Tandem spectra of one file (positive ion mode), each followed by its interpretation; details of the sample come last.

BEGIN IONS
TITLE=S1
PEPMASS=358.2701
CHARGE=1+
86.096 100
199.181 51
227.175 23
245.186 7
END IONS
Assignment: Ion C18H36N3O4+, likely [M+H]+ of C18H35N3O4; structure open. (p = 0.98). It comes off at 201 s.
Structure candidates for C18H35N3O4 [M+H]+, most likely first: Leu-leu-leu, CC(C)CC(N)C(=O)NC(CC(C)C)C(=O)NC(CC(C)C)C(=O)O, p=0.15 | Ile-Ile-Ile, CCC(C)C(N)C(=O)NC(C(=O)NC(C(=O)O)C(C)CC)C(C)CC, p=0.04 | not listed, p=0.81
Fragment ions: 86.096: C5H12N+ | 199.181: C11H23N2O+ | 227.175: C12H23N2O2+ | 245.186: C12H25N2O3+

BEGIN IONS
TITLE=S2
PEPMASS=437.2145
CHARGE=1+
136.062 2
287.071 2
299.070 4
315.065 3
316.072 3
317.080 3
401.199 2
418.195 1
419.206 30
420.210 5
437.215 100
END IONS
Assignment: Ion C21H34NaO8+, likely [M+Na]+ of C21H34O8; structure open. It comes off at 199 s.

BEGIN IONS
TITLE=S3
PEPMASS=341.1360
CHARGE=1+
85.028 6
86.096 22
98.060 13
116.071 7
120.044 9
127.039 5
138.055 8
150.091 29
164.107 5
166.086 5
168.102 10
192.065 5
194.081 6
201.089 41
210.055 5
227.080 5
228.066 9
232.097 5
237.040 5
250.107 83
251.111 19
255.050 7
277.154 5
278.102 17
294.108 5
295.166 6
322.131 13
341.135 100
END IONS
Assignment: Low-mass fragments fit 164.107 C10H14NO+, 150.091 C9H12NO+, 138.055 C7H8NO2+, 127.039 C6H7O3+, 116.071 C5H10NO2+, 98.060 C5H8NO+, 86.096 C5H12N+, 85.028 C4H5O2+. Commonly read as 86.096 (leucine or isoleucine immonium), though other structures fit. It comes off at 197 s.

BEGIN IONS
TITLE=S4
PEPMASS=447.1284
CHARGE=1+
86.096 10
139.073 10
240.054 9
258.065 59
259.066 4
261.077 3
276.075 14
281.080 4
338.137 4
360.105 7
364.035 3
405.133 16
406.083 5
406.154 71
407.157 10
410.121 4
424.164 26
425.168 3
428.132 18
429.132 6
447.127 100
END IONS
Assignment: Ion formula probably C21H20N4NaO6+. Another ion of the same compound would help confirm this. It comes off at 200 s.

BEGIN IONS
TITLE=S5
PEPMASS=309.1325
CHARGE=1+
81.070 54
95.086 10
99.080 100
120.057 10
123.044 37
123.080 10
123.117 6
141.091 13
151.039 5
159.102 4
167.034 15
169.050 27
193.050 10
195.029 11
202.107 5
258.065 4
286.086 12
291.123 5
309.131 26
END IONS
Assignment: Tentatively 11-Hydroxycurvularin, CC1CCCC(O)CC(=O)c2c(O)cc(O)cc2CC(=O)O1 (C16H20O6, [M+H]+). (p = 0.67). It comes off at 202 s.
Structure candidates for C16H20O6 [M+H]+, most likely first: 11-Hydroxycurvularin, CC1CCCC(O)CC(=O)c2c(O)cc(O)cc2CC(=O)O1, p=0.67 | Curvulone C, CC1CCCC(CC(=O)c2c(O)cc(O)cc2CC(=O)O)O1, p=0.09 | Sumalactone D, CC(O)C1CCCCC(=O)c2c(O)cc(O)cc2CC(=O)O1, p=0.04 | not listed, p=0.20
Fragment ions: 81.070: C6H9+ | 95.086: C7H11+ | 99.080: C6H11O+ | 120.057: C8H8O+• | 123.044: C7H7O2+ | 123.080: C8H11O+ | 123.117: C9H15+ | 141.091: C8H13O2+ | 151.039: C8H7O3+ | 159.102: C8H15O3+ | 167.034: C8H7O4+ | 169.050: C8H9O4+ | 193.050: C10H9O4+ | 195.029: C9H7O5+ | 291.123: C16H19O5+ (H2O lost) | 309.131: C16H21O6+ precursor

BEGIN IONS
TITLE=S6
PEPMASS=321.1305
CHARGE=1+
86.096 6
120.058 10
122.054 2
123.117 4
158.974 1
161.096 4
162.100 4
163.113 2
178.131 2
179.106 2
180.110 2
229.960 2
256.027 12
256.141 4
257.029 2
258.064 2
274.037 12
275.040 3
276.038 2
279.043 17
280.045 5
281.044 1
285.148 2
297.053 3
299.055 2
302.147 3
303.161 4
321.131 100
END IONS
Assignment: Losses from the precursor: C2H8NO4P to 180.110. Low-mass fragments fit 123.117 C9H15+, 86.096 C5H12N+. Commonly read as 86.096 (leucine or isoleucine immonium), though other structures fit. It comes off at 200 s.

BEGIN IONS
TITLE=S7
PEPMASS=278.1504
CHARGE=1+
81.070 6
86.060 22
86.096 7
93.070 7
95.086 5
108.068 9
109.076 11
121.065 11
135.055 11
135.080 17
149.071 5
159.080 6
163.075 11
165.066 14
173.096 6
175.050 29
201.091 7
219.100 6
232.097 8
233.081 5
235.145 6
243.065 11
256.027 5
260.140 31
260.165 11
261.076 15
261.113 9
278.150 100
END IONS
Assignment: Losses from the precursor: H2O to 260.140, HNCO to 235.145. Formula candidates: C14H20N3O3+ (81% of fragment height). The first would be C14H19N3O3 as [M+H]+. Assuming C14H20N3O3+: assigned ions: 260.140 C14H18N3O2+, 235.145 C13H19N2O2+, 232.097 C13H14NO3+, 201.091 C13H13O2+, 175.050 C9H7N2O2+, 173.096 C12H13O+, 165.066 C8H9N2O2+, 163.075 C10H11O2+, 159.080 C11H11O+, 149.071 C8H9N2O+, 135.080 C9H11O+, 135.055 C7H7N2O+, 121.065 C8H9O+, 109.076 C6H9N2+, 95.086 C7H11+, 93.070 C7H9+, 86.096 C5H12N+, 86.060 C4H8NO+, 81.070 C6H9+. It comes off at 199 s.

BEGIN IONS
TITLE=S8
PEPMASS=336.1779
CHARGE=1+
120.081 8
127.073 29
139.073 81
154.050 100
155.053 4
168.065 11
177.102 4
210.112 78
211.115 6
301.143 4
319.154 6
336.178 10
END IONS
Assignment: Ion formula probably C16H27NNaO5+. Another ion of the same compound would help confirm this. (p = 0.71). It comes off at 197 s.
Fragment ions: 120.081: C8H10N+ | 127.073: C5H12NaO2+ | 139.073: C6H12NaO2+ | 154.050: C7H8NO3+ | 168.065: C8H10NO3+ | 210.112: C11H16NO3+ | 336.178: C16H27NNaO5+ precursor

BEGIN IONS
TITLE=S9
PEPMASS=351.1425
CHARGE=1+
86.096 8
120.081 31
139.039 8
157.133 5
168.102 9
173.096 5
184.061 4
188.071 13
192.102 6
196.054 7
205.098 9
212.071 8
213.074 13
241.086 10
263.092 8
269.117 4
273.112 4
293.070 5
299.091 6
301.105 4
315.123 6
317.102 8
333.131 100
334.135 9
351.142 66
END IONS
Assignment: Probably not a sample metabolite as such: calcium adduct ion, CaC16H27N2O2S+. (p = 0.51). It comes off at 195 s.

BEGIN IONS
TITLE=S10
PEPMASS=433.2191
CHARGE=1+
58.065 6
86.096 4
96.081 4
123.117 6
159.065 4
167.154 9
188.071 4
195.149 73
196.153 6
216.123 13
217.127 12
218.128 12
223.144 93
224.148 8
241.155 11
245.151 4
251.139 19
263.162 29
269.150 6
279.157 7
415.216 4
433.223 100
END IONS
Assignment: Low-mass fragments fit 167.154 C10H19N2+, 123.117 C9H15+, 58.065 C3H8N+. Formula candidates: C20H29N6O5+ (89% of fragment height). It comes off at 198 s.

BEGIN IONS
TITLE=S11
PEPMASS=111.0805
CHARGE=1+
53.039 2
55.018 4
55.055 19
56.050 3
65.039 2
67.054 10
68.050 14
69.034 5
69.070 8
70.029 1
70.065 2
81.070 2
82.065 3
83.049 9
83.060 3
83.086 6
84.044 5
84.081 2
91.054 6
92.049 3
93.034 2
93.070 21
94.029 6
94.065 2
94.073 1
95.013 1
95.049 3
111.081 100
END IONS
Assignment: Losses from the precursor: H2O to 93.070, CO to 83.086, C2H4 to 83.049, C2H2O to 69.070. Low-mass fragments fit 95.049 C6H7O+, 93.070 C7H9+, 83.086 C6H11+, 83.060 C4H7N2+, 83.049 C5H7O+, 82.065 C5H8N+, 81.070 C6H9+, 70.065 C4H8N+, 69.070 C5H9+, 69.034 C4H5O+, 68.050 C4H6N+, 67.054 C5H7+, 65.039 C5H5+, 56.050 C3H6N+, 55.055 C4H7+, 55.018 C3H3O+, 53.039 C4H5+. It comes off at 195 s.

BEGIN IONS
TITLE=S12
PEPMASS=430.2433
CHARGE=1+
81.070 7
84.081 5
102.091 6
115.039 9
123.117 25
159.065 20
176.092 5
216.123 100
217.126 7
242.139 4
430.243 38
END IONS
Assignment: [M+H]+ of C21H35NO8, probably COC(=O)CCC(=O)OCCN1C(C)(C)CC(OC(=O)CCC(=O)OC)CC1(C)C. Class: Carboxylic acids and derivatives. (p = 0.78). It comes off at 199 s.
Structure candidates for C21H35NO8 [M+H]+, most likely first: COC(=O)CCC(=O)OCCN1C(C)(C)CC(OC(=O)CCC(=O)OC)CC1(C)C, p=0.78 | not listed, p=0.22
Fragment ions: 81.070: C6H9+ | 84.081: C5H10N+ tetrahydropyridinium (piperidine type) | 102.091: C5H12NO+ | 115.039: C5H7O3+ | 123.117: C9H15+ | 159.065: C7H11O4+ | 176.092: C7H14NO4+ | 216.123: C10H18NO4+ | 242.139: C12H20NO4+ | 430.243: C21H36NO8+ precursor

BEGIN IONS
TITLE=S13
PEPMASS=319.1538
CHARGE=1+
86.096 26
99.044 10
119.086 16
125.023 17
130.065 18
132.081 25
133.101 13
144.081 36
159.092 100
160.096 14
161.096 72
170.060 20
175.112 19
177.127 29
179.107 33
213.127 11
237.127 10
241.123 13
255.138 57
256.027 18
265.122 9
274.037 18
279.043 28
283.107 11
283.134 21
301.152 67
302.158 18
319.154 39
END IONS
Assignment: Losses from the precursor: 2 H2O to 283.134, CH2O2 + H2O to 255.138. Low-mass fragments fit 159.092 C10H11N2+, 144.081 C10H10N+, 133.101 C10H13+, 132.081 C9H10N+, 130.065 C9H8N+, 125.023 C6H5O3+, 119.086 C9H11+, 99.044 C5H7O2+, 86.096 C5H12N+. Commonly read as 159.092 (tryptophan immonium), 130.065 (indole methylene), 86.096 (leucine or isoleucine immonium), though other structures fit. It comes off at 201 s.

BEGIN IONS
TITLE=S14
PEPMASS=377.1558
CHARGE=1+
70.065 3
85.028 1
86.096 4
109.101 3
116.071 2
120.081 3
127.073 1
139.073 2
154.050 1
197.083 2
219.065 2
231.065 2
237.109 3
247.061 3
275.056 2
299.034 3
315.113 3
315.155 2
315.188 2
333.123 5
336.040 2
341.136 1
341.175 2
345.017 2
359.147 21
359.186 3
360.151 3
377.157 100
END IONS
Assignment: Low-mass fragments fit 154.050 C7H8NO3+, 120.081 C8H10N+, 116.071 C5H10NO2+, 109.101 C8H13+, 86.096 C5H12N+, 85.028 C4H5O2+, 70.065 C4H8N+. Commonly read as 86.096 (leucine or isoleucine immonium), though other structures fit. Formula candidates: C16H29N2O4S2+ (51% of fragment height). It comes off at 198 s.

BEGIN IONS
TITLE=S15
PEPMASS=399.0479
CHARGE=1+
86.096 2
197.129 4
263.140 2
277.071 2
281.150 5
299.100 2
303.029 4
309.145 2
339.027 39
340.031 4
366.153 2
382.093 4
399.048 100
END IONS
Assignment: Ion formula probably C15H18Cl2N2NaO5+. Another ion of the same compound would help confirm this. (p = 0.73). It comes off at 196 s.
Fragment ions: 86.096: C5H12N+ | 197.129: C10H17N2O2+ | 277.071: C12H15ClN2NaO2+ | 299.100: C14H16N2NaO4+ (CH2Cl2O lost) | 303.029: C12H13Cl2N2O3+ (C3H5NaO2 lost) | 339.027: C13H14Cl2N2NaO3+ (C2H4O2 lost) | 399.048: C15H18Cl2N2NaO5+ precursor

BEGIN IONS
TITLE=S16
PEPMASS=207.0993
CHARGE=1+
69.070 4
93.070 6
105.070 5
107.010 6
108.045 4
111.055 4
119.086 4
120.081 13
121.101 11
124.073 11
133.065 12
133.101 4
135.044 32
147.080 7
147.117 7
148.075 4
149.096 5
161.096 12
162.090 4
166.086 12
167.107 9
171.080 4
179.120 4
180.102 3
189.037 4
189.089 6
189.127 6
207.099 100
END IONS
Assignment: Losses from the precursor: H2O to 189.089. Low-mass fragments fit 93.070 C7H9+, 69.070 C5H9+. It comes off at 197 s.

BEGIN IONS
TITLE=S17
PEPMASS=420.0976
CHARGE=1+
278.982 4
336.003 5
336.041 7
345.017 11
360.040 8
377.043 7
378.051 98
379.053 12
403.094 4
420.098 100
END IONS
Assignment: Probably not a sample metabolite as such: iron adduct ion, FeC18H24N2O6+. (p = 0.83). It comes off at 194 s.

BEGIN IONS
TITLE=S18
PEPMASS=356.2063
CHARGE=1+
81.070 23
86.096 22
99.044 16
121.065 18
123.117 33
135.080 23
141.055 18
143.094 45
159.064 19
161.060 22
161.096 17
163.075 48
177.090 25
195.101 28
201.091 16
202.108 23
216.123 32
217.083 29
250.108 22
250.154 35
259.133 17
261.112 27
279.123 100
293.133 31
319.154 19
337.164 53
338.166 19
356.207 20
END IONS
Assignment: Ion formula probably C18H30NO6+. This scan alone may not settle the call. (p = 0.87). It comes off at 200 s.
Fragment ions: 81.070: C6H9+ | 99.044: C5H7O2+ | 121.065: C8H9O+ | 123.117: C9H15+ | 135.080: C9H11O+ | 141.055: C7H9O3+ | 159.064: C7H11O4+ | 161.060: C10H9O2+ | 161.096: C11H13O+ | 163.075: C10H11O2+ | 195.101: C11H15O3+ | 202.108: C9H16NO4+ | 216.123: C10H18NO4+ | 259.133: C16H19O3+ (C2H11NO3 lost) | 261.112: C15H17O4+ (C3H13NO2 lost) | 279.123: C15H19O5+ (C3H11NO lost) | 356.207: C18H30NO6+ precursor

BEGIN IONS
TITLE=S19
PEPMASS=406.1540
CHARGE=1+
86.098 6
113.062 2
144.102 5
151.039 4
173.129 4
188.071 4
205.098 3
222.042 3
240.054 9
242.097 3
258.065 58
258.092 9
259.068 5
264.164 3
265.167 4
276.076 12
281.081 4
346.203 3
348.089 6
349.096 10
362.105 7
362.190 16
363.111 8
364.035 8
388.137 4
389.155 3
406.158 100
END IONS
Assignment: Low-mass fragments fit 173.129 C8H17N2O2+, 144.102 C7H14NO2+. Formula candidates: C18H24N5O4S+ (76% of fragment height). It comes off at 198 s.

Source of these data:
Source: Alternaria
Instrument: Q Exactive
Method: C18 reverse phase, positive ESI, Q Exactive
Time: 3 weeks
Material: fungal culture extract
Extract: ethyl acetate
Title: Chemical and Genetic Fungal Diversity
